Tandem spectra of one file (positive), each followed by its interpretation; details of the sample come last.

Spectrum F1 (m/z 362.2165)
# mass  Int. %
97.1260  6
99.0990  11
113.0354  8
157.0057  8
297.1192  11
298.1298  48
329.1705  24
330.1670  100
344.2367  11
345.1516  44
Composition C17H32NO7+; not identified further. A better scan would help confirm this. Much of the strong signal is not assigned to this ion. RT = 2.4 min

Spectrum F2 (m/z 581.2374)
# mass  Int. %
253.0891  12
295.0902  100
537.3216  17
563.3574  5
Tentative composition C33H33N4O6+. A better scan would help confirm this. RT = 2.4 min

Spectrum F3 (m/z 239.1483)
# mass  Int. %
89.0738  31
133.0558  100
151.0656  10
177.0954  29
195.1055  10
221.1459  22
Composition C10H23O6+; not identified further. A better scan would help confirm this. Much of the strong signal is not assigned to this ion. RT = 2.5 min

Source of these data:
Instrument: LTQ Velos ETD
Method: LC-MS/MS lipidomics positive mode
Run type: pooled QC
Dataset: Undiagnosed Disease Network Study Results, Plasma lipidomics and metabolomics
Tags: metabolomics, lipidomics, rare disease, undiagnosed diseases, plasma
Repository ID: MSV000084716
